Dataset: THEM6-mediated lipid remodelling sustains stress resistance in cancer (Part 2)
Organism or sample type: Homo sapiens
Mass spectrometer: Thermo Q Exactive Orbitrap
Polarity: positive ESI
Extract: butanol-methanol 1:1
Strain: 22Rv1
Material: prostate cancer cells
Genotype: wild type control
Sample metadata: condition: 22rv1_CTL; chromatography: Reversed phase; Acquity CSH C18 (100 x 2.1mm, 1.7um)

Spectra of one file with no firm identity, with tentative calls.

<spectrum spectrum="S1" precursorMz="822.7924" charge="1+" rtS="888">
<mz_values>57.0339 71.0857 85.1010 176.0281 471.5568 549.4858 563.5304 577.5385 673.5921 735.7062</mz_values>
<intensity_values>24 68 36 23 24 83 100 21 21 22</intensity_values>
<assignment>"C3H5O+" "C5H11+" "C6H13+" "" "" "" "" "" "" ""</assignment>
</spectrum>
Best ion formula, uncertain: C52H104NO5+. Estimated probability 0.76.

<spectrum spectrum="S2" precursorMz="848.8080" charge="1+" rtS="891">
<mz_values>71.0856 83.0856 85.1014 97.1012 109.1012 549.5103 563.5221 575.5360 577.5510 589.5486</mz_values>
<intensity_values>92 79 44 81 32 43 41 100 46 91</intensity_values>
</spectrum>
Best ion formula, uncertain: C54H106NO5+.

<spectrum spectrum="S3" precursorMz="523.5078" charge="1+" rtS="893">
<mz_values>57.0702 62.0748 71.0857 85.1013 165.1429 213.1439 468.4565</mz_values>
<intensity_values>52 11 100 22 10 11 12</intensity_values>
<assignment>"C4H9+" "" "C5H11+" "C6H13+" "" "" ""</assignment>
</spectrum>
Best ion formula, uncertain: C34H67O3+. Estimated probability 0.62.

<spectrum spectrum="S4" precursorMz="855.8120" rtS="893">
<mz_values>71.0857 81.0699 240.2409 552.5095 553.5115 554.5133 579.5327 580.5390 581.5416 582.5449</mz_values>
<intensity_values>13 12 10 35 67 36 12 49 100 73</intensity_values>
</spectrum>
Low-mass fragments fit 81.0699 C6H9+, 71.0857 C5H11+. Formula: undetermined. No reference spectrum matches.

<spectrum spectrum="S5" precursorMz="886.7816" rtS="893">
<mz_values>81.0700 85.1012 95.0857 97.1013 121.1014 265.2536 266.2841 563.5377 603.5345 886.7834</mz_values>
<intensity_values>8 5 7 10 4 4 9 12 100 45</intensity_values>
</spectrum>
Low-mass fragments fit 97.1013 C7H13+, 95.0857 C7H11+, 81.0700 C6H9+. Formula: undetermined. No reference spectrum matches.

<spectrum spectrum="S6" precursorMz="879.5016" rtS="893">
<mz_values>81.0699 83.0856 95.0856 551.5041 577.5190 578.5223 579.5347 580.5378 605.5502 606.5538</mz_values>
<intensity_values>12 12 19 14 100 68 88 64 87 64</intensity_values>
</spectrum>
Low-mass fragments fit 95.0856 C7H11+, 83.0856 C6H11+, 81.0699 C6H9+. Formula: undetermined. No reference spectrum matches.

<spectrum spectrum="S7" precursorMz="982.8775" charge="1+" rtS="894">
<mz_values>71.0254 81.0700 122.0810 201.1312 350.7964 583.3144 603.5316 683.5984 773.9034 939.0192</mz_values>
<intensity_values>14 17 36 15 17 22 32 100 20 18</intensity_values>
<assignment>"" "C6H9+" "" "" "" "" "" "C45H79O4+" "" ""</assignment>
</spectrum>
Best ion formula, uncertain: C63H116NO6+. Estimated probability 0.80.

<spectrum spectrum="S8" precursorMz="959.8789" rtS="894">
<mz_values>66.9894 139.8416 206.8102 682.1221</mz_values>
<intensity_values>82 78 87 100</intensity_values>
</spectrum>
Best ion formula, uncertain: C60H115N2O6+. This ion alone may not settle the call. Much of the strong signal is not assigned to this ion.
